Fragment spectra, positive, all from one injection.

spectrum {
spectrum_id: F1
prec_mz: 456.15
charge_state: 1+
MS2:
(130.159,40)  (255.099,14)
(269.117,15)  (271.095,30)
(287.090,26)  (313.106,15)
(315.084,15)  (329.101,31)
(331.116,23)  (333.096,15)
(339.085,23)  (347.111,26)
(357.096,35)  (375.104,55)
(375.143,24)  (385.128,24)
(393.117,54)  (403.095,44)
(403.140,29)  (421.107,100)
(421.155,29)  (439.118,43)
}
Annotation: Fragments with one fitting formula: 130.159 C8H20N+. tR 168 s.

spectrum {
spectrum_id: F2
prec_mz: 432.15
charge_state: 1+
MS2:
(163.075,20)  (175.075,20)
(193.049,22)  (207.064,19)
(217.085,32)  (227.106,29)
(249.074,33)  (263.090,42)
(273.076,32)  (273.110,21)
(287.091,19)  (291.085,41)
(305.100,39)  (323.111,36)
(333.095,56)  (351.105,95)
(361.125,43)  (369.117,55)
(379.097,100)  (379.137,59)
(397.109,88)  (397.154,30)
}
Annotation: Unknown. tR 171 s.

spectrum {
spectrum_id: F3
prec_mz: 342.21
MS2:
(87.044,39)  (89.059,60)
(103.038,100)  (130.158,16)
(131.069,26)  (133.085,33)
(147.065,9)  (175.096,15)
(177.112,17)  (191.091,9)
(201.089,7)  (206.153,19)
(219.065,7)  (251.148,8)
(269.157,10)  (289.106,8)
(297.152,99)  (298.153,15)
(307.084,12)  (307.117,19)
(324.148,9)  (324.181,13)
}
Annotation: Fragments with one fitting formula: 133.085 C6H13O3+, 131.069 C6H11O3+, 130.158 C8H20N+, 103.038 C4H7O3+, 89.059 C4H9O2+, 87.044 C4H7O2+. tR 177 s.

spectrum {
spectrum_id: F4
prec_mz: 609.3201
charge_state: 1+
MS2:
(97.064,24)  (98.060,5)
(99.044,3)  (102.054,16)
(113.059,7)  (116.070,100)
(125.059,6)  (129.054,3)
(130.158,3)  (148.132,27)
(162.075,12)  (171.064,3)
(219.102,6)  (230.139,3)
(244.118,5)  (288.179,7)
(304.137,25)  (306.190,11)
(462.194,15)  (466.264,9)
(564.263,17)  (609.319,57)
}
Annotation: Fragments with one fitting formula: 148.132 C7H18NO2+, 125.059 C7H9O2+, 116.070 C5H10NO2+, 113.059 C6H9O2+, 102.054 C4H8NO2+, 98.060 C5H8NO+, 97.064 C6H9O+. tR 178 s.

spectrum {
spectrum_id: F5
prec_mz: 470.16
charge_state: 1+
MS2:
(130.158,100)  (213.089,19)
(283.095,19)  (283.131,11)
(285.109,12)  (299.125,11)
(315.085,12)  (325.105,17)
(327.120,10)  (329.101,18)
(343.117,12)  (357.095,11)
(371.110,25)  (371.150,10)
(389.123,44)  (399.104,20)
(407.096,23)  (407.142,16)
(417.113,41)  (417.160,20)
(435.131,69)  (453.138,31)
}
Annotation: Fragments with one fitting formula: 130.158 C8H20N+. tR 178 s.

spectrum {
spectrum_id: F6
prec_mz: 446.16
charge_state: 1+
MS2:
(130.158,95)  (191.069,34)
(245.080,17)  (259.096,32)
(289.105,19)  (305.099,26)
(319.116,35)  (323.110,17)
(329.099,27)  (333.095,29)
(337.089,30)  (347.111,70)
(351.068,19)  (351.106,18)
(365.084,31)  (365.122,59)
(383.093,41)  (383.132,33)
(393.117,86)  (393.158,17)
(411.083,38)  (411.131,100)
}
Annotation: Fragments with one fitting formula: 130.158 C8H20N+. tR 178 s.

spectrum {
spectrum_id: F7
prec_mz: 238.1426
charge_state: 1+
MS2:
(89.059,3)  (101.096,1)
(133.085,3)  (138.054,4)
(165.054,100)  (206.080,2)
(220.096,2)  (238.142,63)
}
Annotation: Unassigned. tR 179 s.

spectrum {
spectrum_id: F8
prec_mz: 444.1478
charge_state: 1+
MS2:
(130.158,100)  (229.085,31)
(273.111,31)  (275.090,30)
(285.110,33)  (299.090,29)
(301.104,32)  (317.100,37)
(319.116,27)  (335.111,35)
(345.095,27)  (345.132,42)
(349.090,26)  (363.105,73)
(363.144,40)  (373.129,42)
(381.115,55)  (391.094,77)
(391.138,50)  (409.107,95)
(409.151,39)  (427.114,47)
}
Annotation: Fragments with one fitting formula: 130.158 C8H20N+. tR 180 s.

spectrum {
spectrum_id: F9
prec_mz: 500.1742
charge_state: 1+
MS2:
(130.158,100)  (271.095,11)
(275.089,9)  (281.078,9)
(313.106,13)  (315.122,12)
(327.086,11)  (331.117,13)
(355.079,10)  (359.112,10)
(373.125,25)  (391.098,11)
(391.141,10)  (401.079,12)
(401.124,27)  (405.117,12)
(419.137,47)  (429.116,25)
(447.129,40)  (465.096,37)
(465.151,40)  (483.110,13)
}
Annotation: Fragments with one fitting formula: 130.158 C8H20N+. tR 181 s.

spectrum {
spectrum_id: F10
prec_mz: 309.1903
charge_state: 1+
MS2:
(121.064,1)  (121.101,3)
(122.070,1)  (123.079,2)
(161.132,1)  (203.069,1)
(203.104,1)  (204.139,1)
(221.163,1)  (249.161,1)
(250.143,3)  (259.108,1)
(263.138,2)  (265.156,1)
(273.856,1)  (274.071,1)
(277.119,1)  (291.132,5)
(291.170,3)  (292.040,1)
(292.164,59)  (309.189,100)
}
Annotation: Unknown. tR 182 s.

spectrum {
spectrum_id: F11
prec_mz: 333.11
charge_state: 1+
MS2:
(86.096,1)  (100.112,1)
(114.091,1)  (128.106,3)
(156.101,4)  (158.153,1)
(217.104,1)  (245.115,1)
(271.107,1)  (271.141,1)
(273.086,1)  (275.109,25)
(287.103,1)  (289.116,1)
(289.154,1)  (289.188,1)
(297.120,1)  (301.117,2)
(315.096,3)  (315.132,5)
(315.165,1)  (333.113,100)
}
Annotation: Fragments with one fitting formula: 156.101 C8H14NO2+, 128.106 C7H14NO+. tR 183 s.

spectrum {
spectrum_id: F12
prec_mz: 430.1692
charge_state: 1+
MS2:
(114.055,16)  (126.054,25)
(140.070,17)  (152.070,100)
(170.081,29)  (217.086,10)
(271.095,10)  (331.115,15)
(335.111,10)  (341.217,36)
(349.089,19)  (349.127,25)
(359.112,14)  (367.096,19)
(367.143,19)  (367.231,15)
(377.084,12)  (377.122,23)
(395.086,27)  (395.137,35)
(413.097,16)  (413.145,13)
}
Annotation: Fragments with one fitting formula: 170.081 C8H12NO3+, 152.070 C8H10NO2+, 140.070 C7H10NO2+, 126.054 C6H8NO2+, 114.055 C5H8NO2+. tR 186 s.

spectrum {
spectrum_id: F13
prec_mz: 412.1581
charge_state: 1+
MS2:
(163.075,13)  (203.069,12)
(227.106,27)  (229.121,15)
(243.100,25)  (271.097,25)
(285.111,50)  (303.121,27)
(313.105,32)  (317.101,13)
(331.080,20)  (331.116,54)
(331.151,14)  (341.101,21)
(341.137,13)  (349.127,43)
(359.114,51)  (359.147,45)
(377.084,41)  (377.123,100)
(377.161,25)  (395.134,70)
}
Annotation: Unknown. tR 187 s.

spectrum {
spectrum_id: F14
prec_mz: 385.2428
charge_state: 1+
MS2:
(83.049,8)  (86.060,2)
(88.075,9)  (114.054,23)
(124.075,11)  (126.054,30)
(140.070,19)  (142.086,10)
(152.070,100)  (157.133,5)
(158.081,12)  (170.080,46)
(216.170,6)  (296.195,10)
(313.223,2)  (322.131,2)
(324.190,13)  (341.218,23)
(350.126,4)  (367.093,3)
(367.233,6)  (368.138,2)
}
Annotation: Fragments with one fitting formula: 170.080 C8H12NO3+, 158.081 C7H12NO3+, 157.133 C8H17N2O+, 152.070 C8H10NO2+, 142.086 C7H12NO2+, 140.070 C7H10NO2+, 126.054 C6H8NO2+, 124.075 C7H10NO+, 114.054 C5H8NO2+, 88.075 C4H10NO+, 83.049 C5H7O+. tR 189 s.

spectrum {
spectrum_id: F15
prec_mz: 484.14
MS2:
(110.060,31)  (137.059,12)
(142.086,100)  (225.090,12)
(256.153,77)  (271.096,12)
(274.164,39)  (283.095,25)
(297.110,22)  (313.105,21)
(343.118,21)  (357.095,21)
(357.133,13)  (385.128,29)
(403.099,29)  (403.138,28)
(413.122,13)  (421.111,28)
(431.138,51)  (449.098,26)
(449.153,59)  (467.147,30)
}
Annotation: Fragments with one fitting formula: 142.086 C7H12NO2+, 110.060 C6H8NO+. tR 189 s.

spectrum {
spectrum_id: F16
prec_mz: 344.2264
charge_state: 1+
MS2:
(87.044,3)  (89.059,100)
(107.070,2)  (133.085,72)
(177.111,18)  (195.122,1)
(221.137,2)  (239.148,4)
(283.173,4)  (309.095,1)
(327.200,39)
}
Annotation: Fragments with one fitting formula: 133.085 C6H13O3+, 89.059 C4H9O2+. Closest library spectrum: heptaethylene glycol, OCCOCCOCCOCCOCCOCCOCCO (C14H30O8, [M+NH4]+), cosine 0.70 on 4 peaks; too weak to name it. tR 190 s.

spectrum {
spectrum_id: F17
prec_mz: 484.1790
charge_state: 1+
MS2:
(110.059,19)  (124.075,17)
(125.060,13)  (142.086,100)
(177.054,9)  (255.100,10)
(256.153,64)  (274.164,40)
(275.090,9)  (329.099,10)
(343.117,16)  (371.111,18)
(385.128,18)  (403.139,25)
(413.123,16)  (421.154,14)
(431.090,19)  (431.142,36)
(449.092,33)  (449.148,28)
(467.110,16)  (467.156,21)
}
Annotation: Fragments with one fitting formula: 142.086 C7H12NO2+, 124.075 C7H10NO+, 110.059 C6H8NO+. tR 191 s.

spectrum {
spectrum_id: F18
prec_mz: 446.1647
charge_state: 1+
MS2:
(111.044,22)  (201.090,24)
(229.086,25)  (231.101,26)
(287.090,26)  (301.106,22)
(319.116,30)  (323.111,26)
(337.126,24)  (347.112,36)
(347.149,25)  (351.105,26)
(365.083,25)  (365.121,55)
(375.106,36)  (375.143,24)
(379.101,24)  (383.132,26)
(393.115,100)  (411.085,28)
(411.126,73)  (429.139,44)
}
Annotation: Fragments with one fitting formula: 111.044 C6H7O2+. tR 200 s.

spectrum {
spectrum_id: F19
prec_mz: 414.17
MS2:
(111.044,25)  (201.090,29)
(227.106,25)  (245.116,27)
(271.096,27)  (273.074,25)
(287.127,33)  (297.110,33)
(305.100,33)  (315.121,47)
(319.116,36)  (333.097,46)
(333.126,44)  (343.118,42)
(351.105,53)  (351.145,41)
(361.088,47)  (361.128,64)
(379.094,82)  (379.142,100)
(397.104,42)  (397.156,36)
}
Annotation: Fragments with one fitting formula: 111.044 C6H7O2+. tR 201 s.

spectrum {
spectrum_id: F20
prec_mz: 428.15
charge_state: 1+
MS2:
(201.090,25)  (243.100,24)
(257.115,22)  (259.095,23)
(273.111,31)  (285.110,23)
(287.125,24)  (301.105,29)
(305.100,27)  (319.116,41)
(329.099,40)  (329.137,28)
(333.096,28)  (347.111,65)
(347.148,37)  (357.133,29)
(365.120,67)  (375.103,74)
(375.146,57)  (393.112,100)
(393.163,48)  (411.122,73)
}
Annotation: Not annotated. tR 205 s.

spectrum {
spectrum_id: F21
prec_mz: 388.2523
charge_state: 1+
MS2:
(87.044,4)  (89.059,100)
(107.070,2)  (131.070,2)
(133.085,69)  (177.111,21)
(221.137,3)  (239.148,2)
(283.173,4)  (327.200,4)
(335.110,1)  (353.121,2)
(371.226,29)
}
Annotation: Fragments with one fitting formula: 133.085 C6H13O3+, 89.059 C4H9O2+. tR 210 s.

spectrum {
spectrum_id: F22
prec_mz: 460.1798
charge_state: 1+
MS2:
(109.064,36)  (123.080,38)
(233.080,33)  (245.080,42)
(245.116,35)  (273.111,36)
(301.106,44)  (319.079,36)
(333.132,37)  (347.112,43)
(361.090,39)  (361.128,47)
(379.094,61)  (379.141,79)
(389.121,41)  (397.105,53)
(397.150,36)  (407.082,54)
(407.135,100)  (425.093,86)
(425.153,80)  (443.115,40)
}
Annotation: Fragments with one fitting formula: 123.080 C8H11O+, 109.064 C7H9O+. tR 210 s.

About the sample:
Source given for the study: environmental samples
Instrument: Q Exactive
Method: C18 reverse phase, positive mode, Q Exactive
Setting: Amazon rain-forest soil
Material: soil dissolved organic matter
Extract: solid phase extraction (PPL), methanol
Project: Soil DOM
MassIVE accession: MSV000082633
